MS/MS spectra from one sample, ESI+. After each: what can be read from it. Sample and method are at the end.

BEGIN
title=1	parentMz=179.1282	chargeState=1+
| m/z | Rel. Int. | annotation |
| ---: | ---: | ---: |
| 56.0497 | 5 | C3H6N+ loss of C6H9N3 |
| 58.0652 | 6 | C3H8N+ loss of C6H7N3 |
| 58.9952 | 16 |  |
| 60.0445 | 12 |  |
| 61.0108 | 5 |  |
| 62.9819 | 5 |  |
| 67.0543 | 11 | C5H7+ loss of C4H8N4 |
| 69.0699 | 5 | C5H9+ loss of C4H6N4 |
| 70.0651 | 100 | C4H8N+ loss of C5H7N3 |
| 72.0807 | 8 | C4H10N+ loss of C5H5N3 |
| 76.0215 | 59 |  |
| 81.0697 | 7 | C6H9+ loss of C3H6N4 |
| 84.0442 | 8 |  |
| 84.0807 | 67 | C5H10N+ loss of C4H5N3 |
| 86.0963 | 51 | C5H12N+ loss of C4H3N3 |
| 91.0541 | 7 | C7H7+ loss of C2H8N4 |
| 95.0853 | 6 | C7H11+ loss of C2H4N4 |
| 103.0240 | 5 |  |
| 105.0698 | 6 |  |
| 110.0711 | 11 | C5H8N3+ loss of C4H7N |
| 116.0163 | 12 |  |
| 122.0267 | 6 |  |
| 129.1021 | 14 |  |
| 130.0862 | 17 |  |
| 133.0344 | 26 |  |
| 133.1012 | 6 |  |
| 137.0596 | 12 |  |
| 144.0116 | 5 |  |
| 147.1125 | 17 |  |
| 148.9354 | 6 |  |
| 152.0707 | 6 |  |
| 156.0767 | 5 |  |
| 161.0288 | 35 |  |
| 161.1073 | 5 |  |
| 162.0214 | 9 |  |
| 162.0814 | 6 |  |
END
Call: Ion formula probably C9H15N4+. The call may need more than this one scan. Confidence 0.76. Retention time: 0.4 min.

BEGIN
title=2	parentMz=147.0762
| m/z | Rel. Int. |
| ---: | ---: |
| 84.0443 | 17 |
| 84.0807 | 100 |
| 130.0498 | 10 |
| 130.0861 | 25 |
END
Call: The ion is C5H11N2O3+. Retention time: 0.4 min.

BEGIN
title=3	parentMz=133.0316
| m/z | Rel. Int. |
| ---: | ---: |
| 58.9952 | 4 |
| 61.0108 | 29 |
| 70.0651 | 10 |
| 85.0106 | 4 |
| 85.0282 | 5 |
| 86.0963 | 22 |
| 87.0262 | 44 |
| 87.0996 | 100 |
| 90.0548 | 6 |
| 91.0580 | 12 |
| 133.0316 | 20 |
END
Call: Precursor loses CH2O2 to 87.0262. Fragments with one fitting formula: 85.0282 C4H5O2+. Formula: undetermined. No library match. Retention time: 0.4 min.

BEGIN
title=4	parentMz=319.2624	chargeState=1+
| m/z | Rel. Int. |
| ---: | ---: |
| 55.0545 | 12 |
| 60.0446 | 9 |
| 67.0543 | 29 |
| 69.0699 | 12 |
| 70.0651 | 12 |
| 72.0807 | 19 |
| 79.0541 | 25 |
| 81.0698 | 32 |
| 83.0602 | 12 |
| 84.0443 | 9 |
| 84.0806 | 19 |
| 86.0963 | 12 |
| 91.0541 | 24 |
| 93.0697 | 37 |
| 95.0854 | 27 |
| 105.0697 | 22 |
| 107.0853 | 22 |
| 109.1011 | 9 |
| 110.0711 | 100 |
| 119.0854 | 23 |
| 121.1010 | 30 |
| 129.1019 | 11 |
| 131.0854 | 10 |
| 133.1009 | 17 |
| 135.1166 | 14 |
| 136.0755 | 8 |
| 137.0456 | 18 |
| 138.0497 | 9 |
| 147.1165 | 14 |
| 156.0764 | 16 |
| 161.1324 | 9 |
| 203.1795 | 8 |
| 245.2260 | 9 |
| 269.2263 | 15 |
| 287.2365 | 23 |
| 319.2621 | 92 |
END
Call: Precursor loses CH4O to 287.2365. Fragments with one fitting formula: 161.1324 C12H17+, 147.1165 C11H15+, 135.1166 C10H15+, 133.1009 C10H13+, 131.0854 C10H11+, 121.1010 C9H13+, 119.0854 C9H11+, 110.0711 C5H8N3+, 109.1011 C8H13+, 107.0853 C8H11+, 105.0697 C8H9+, 95.0854 C7H11+, 93.0697 C7H9+, 91.0541 C7H7+, 86.0963 C5H12N+, 84.0806 C5H10N+, 84.0443 C4H6NO+, 83.0602 C4H7N2+, 81.0698 C6H9+, 79.0541 C6H7+, 72.0807 C4H10N+, 70.0651 C4H8N+, 69.0699 C5H9+, 67.0543 C5H7+, 60.0446 C2H6NO+, 55.0545 C4H7+. Formula: undetermined. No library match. Retention time: 0.4 min.

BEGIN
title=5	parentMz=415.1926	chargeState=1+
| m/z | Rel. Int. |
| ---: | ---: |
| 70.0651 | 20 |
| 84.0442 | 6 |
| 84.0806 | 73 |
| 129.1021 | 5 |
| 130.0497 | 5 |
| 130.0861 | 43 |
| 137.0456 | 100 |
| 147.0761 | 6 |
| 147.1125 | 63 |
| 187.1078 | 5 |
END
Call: Fragments with one fitting formula: 147.1125 C6H15N2O2+, 147.0761 C5H11N2O3+, 137.0456 C5H5N4O+, 130.0861 C6H12NO2+, 130.0497 C5H8NO3+, 84.0806 C5H10N+, 84.0442 C4H6NO+, 70.0651 C4H8N+. Ranked ion formulas (unconfirmed): C16H27N6O7+, score 0.44. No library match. Retention time: 0.4 min.

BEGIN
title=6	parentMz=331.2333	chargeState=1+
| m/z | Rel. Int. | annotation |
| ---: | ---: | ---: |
| 57.0701 | 9 | C4H9+ |
| 60.0445 | 7 | C2H6NO+ |
| 70.0651 | 45 | C4H8N+ |
| 71.0855 | 5 | C5H11+ |
| 72.0807 | 17 | C4H10N+ |
| 84.0443 | 12 | C4H6NO+ |
| 84.0806 | 100 | C5H10N+ |
| 86.0962 | 70 | C5H12N+ |
| 95.0853 | 5 | C7H11+ |
| 116.0704 | 7 | C5H10NO2+ |
| 120.0807 | 5 | C8H10N+ |
| 129.1020 | 55 | C6H13N2O+ |
| 130.0496 | 11 | C5H8NO3+ |
| 130.0860 | 21 | C6H12NO2+ |
| 147.0761 | 14 | C5H11N2O3+ loss of C10H20N2O |
| 147.1125 | 28 | C6H15N2O2+ loss of C9H16N2O2 |
| 157.1333 | 18 | C8H17N2O+ loss of C7H14N2O3 |
| 175.1188 | 5 | C6H15N4O2+ loss of C9H16O2 |
| 206.0551 | 9 |  |
| 216.0977 | 6 | C8H14N3O4+ loss of C7H17N |
| 313.2728 | 6 |  |
| 331.2324 | 49 | C15H31N4O4+ precursor |
END
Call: Tentatively alanylisoleucyllysine, CCC(C)C(NC(=O)C(C)N)C(=O)NC(CCCCN)C(=O)O or a related isomer (C15H30N4O4, [M+H]+). Likely class: Polypeptides. Confidence 0.51. Retention time: 0.4 min.
Ranked candidates for C15H30N4O4 [M+H]+: alanylisoleucyllysine, CCC(C)C(NC(=O)C(C)N)C(=O)NC(CCCCN)C(=O)O (8%); alanylleucyllysine, CC(C)CC(NC(=O)C(C)N)C(=O)NC(CCCCN)C(=O)O (6%); other (86%)

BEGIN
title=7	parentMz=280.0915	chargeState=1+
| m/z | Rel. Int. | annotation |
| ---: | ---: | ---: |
| 84.0806 | 5 | C5H10N+ loss of C3H10NaO6P |
| 86.0963 | 29 | C5H12N+ loss of C3H8NaO6P |
| 104.1068 | 89 | C5H14NO+ choline |
| 120.0806 | 32 | C8H10N+ loss of H10NaO6P |
| 133.0606 | 5 |  |
| 221.0182 | 100 | C5H11NaO6P+ from *CCOP(=O)([O-])OCC(O)CO |
| 280.0916 | 84 | C8H20NNaO6P+ precursor |
END
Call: Likely Glycero-3-phosphocholine, C[N+](C)(C)CCOP(=O)([O-])OCC(O)CO (C8H20NO6P, [M+Na]+). Likely class: Glycerophospholipids. Confidence 0.86. Retention time: 0.4 min.
Ranked candidates for C8H20NO6P [M+Na]+: Glycero-3-phosphocholine, C[N+](C)(C)CCOP(=O)([O-])OCC(O)CO (86%); beta-glycerylphosphocholine, C[N+](C)(C)CCOP(=O)([O-])OC(CO)CO (4%); other (10%)

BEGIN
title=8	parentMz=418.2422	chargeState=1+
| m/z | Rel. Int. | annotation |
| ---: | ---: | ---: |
| 70.0651 | 18 | C4H8N+ |
| 72.0807 | 10 | C4H10N+ |
| 84.0443 | 9 | C4H6NO+ |
| 84.0807 | 33 | C5H10N+ |
| 86.0963 | 100 | C5H12N+ |
| 110.0711 | 8 |  |
| 113.0595 | 9 | C6H9O2+ |
| 116.0703 | 4 | C5H10NO2+ |
| 129.1020 | 19 |  |
| 130.0862 | 5 | C6H12NO2+ |
| 132.1017 | 61 | C6H14NO2+ |
| 147.1124 | 5 |  |
END
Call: Ion formula probably C20H36NO8+. Confidence 0.57. Retention time: 0.5 min.

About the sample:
Organism: Mus musculus
Mass spectrometer: Q Exactive
Study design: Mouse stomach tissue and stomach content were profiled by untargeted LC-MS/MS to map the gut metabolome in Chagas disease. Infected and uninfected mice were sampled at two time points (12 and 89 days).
Sample: material: stomach tissue; health: Chagas disease (infected); method: C8 reverse phase, positive ESI, Q Exactive Plus, ddMS2; stomach position: left; time: 89 days
Study: Mice GIMap Stomach Positive
